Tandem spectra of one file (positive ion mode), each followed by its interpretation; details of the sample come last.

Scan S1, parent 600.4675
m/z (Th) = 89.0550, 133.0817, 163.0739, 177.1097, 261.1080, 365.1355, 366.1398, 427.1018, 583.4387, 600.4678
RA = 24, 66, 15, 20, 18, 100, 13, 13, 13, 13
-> Composition C30H66NO10+; not identified further. Much of the strong signal is not assigned to this ion. tR 7.1 min.

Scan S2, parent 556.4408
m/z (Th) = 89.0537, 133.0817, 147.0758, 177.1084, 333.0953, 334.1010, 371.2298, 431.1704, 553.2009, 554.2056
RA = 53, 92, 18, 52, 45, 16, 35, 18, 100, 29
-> Likely formula C28H58O9 ([M+NH4]+, ion C28H62NO9+). Much of the strong signal is not assigned to this ion. tR 7.1 min.

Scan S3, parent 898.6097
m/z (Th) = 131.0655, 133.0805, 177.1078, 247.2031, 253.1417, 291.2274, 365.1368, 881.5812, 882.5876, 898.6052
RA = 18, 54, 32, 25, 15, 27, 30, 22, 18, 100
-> Tentative composition C45H88NO16+. This scan alone may not settle the call. Much of the strong signal is not assigned to this ion. tR 7.1 min.

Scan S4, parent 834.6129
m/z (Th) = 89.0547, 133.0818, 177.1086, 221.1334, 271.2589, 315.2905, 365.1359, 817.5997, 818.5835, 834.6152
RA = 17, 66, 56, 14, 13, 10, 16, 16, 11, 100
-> Tentative composition C41H88NO15+. Much of the strong signal is not assigned to this ion. tR 7.2 min.

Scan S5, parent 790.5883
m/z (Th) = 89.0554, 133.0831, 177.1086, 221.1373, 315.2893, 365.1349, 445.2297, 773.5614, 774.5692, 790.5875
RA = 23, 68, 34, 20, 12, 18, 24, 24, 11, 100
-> Tentative composition C39H84NO14+. This scan alone may not settle the call. tR 7.2 min.

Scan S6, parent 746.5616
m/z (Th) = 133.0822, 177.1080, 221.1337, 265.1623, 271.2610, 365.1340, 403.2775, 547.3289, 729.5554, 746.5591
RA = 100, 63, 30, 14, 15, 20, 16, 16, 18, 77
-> Tentative composition C37H80NO13+. This scan alone may not settle the call. Much of the strong signal is not assigned to this ion. tR 7.2 min.

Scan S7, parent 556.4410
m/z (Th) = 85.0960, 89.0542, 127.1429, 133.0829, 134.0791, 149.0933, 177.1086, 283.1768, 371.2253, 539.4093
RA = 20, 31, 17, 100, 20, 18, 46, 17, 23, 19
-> Likely formula C28H58O9 ([M+NH4]+, ion C28H62NO9+). Much of the strong signal is not assigned to this ion. tR 7.2 min.

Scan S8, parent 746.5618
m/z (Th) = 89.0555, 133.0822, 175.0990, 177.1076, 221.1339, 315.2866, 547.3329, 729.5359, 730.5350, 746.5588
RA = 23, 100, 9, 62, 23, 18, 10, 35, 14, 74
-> Tentative composition C37H80NO13+. This scan alone may not settle the call. Much of the strong signal is not assigned to this ion. tR 7.2 min.

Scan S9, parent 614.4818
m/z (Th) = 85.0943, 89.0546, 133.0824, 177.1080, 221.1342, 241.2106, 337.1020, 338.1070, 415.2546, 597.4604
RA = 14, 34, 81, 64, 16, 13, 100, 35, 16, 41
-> Tentative composition C31H68NO10+. Much of the strong signal is not assigned to this ion. tR 7.3 min.

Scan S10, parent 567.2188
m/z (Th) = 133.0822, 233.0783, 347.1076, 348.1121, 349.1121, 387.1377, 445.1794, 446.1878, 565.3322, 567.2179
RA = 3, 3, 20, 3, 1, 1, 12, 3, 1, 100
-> Likely formula C29H36O10 ([M+Na]+, ion C29H36NaO10+). Confidence 0.82. tR 7.3 min.
Fragment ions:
m/z 567.2179 C29H36NaO10+ precursor
m/z 446.1878 C22H31NaO8+•
m/z 347.1076 C16H20NaO7+
m/z 233.0783 C11H14NaO4+

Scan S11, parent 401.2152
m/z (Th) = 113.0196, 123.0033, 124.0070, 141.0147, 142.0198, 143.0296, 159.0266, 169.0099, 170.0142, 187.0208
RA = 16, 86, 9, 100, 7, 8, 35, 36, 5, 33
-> Likely formula C20H32O8 ([M+H]+, ion C20H33O8+). Much of the strong signal is not assigned to this ion. tR 7.3 min.

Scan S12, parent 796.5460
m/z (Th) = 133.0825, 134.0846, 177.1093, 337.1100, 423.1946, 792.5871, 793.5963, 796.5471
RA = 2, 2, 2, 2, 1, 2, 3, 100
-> Tentative composition C44H79NO9P+. This scan alone may not settle the call. tR 7.3 min.

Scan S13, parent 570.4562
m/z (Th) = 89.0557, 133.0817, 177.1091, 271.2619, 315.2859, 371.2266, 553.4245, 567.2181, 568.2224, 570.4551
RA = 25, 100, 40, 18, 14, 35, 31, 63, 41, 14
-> Tentative composition C29H64NO9+. This scan alone may not settle the call. Much of the strong signal is not assigned to this ion. tR 7.3 min.

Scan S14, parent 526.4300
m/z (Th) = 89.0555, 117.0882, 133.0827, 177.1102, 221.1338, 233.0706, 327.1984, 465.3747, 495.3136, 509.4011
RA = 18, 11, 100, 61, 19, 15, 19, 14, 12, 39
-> Tentative composition C27H60NO8+. This scan alone may not settle the call. Much of the strong signal is not assigned to this ion. tR 7.3 min.

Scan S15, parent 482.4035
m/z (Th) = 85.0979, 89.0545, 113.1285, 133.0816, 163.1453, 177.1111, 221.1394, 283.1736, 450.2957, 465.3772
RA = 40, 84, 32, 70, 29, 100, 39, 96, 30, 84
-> Composition C25H56NO7+; not identified further. This scan alone may not settle the call. Much of the strong signal is not assigned to this ion. tR 7.4 min.

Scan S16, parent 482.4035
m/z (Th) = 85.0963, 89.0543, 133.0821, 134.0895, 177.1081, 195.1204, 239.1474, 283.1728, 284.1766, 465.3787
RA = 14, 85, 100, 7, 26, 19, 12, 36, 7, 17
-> Composition C25H56NO7+; not identified further. This scan alone may not settle the call. Much of the strong signal is not assigned to this ion. tR 7.5 min.

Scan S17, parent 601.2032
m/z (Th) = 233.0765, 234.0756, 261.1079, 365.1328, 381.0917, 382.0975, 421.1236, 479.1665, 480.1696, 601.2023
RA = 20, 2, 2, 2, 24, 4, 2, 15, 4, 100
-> Tentative composition C32H34NaO10+. This scan alone may not settle the call. Confidence 0.78. tR 7.5 min.
Fragment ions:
m/z 601.2023 C32H34NaO10+ precursor
m/z 421.1236 C22H22NaO7+ loss of C10H12O3
m/z 381.0917 C19H18NaO7+
m/z 365.1328 C29H17+
m/z 261.1079 C13H18NaO4+
m/z 233.0765 C11H14NaO4+

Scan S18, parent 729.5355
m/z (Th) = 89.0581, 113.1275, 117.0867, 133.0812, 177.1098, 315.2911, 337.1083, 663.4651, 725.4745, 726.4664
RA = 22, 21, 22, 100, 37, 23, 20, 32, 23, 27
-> Tentative composition C37H77O13+. This scan alone may not settle the call. Much of the strong signal is not assigned to this ion. tR 7.5 min.

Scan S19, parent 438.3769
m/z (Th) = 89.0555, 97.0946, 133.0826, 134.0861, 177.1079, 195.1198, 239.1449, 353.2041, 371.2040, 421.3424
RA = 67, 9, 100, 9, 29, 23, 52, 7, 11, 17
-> Likely formula C23H48O6 ([M+NH4]+, ion C23H52NO6+). Much of the strong signal is not assigned to this ion. tR 7.5 min.

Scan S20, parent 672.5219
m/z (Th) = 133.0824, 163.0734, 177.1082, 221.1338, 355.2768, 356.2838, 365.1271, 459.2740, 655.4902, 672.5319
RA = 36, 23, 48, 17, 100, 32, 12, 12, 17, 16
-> Tentative composition C34H74NO11+. This spectrum alone may not be enough to confirm it. Much of the strong signal is not assigned to this ion. tR 7.6 min.

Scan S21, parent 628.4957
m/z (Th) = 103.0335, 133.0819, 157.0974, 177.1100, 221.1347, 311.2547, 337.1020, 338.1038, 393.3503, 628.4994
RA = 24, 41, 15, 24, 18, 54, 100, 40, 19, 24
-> Tentative composition C32H70NO10+. This spectrum alone may not be enough to confirm it. tR 7.6 min.

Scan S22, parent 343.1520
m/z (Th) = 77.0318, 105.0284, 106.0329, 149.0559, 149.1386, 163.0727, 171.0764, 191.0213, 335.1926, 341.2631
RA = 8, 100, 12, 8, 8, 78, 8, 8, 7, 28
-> Composition C20H23O5+; not identified further. Much of the strong signal is not assigned to this ion. tR 7.6 min.

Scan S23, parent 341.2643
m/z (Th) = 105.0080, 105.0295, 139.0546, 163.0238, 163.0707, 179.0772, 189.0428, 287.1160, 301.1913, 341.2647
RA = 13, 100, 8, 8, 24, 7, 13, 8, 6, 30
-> Fragments with one fitting formula: 139.0546 C11H7+. No formula scored well. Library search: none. tR 7.6 min.

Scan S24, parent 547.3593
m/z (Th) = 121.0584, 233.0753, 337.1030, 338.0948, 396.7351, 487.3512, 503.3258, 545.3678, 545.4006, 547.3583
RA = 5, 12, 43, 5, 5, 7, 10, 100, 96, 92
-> Tentative composition C27H56KO8+. This ion alone may not settle the call. Much of the strong signal is not assigned to this ion. tR 7.7 min.

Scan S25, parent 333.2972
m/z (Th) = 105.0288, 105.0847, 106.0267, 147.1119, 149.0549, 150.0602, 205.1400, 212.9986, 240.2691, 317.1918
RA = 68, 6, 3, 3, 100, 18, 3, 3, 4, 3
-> Tentative composition C19H41O4+. This scan alone may not settle the call. Much of the strong signal is not assigned to this ion. tR 7.8 min.

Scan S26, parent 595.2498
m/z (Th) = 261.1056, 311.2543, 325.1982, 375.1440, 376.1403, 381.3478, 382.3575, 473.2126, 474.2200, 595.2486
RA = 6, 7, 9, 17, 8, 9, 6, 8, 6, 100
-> Tentative composition C31H40NaO10+. tR 7.8 min.

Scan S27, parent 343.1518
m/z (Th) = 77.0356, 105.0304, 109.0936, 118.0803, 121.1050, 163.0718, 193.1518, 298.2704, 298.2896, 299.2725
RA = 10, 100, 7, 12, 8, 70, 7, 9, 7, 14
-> Composition C20H23O5+; not identified further. This scan alone may not settle the call. Much of the strong signal is not assigned to this ion. tR 7.8 min.

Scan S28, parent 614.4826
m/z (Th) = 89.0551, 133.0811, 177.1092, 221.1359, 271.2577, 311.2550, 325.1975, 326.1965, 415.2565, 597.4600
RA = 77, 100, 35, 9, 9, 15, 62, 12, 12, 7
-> Tentative composition C31H68NO10+. This scan alone may not settle the call. Much of the strong signal is not assigned to this ion. tR 7.9 min.

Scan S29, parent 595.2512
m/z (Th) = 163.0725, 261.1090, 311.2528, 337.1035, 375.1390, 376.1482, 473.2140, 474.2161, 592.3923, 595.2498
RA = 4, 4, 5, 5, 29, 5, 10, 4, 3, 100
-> Tentative composition C31H40NaO10+. This scan alone may not settle the call. Confidence 0.81. tR 7.9 min.
Fragment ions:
m/z 595.2498 C31H40NaO10+ precursor
m/z 376.1482 C18H25NaO7+•
m/z 375.1390 C18H24NaO7+
m/z 337.1035 C18H18NaO5+
m/z 261.1090 C13H18NaO4+
m/z 163.0725 C8H12NaO2+

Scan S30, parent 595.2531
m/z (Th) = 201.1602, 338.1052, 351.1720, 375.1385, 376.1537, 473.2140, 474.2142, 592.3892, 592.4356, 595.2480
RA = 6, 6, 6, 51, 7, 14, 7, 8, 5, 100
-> Tentative composition C31H40NaO10+. This scan alone may not settle the call. Confidence 0.79. tR 7.9 min.
Fragment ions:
m/z 595.2480 C31H40NaO10+ precursor
m/z 375.1385 C18H24NaO7+
m/z 351.1720 C24H24NaO+

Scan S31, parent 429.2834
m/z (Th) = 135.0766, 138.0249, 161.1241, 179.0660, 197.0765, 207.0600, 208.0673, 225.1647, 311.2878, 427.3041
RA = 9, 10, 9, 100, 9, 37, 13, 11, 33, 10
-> Tentative composition C23H41O7+. This scan alone may not settle the call. Much of the strong signal is not assigned to this ion. tR 7.9 min.

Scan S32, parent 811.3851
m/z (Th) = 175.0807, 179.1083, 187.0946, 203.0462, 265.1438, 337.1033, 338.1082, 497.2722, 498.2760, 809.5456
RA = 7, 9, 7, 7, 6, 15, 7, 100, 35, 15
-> Likely formula C42H60O14 ([M+Na]+, ion C42H60NaO14+). This scan alone may not settle the call. Confidence 0.72. tR 8.0 min.
Fragment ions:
m/z 337.1033 C18H18NaO5+
m/z 265.1438 C15H21O4+
m/z 203.0462 C13H8NaO+

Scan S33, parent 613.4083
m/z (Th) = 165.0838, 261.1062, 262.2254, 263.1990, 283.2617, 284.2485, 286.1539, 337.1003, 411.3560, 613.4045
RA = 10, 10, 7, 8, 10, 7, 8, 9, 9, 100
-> Tentative composition C35H58NaO7+. This scan alone may not settle the call. tR 8.2 min.

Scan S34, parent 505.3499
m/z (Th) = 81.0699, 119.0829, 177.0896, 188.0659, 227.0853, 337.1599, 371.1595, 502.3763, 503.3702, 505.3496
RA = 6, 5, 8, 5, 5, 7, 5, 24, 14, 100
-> Tentative composition C30H49O6+. This scan alone may not settle the call. tR 8.2 min.

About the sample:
Source: Homo sapiens
Mass spectrometer: maXis
Study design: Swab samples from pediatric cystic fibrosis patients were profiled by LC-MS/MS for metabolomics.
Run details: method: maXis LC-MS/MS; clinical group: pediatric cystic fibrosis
Dataset: Pediatric CF samples
Accession: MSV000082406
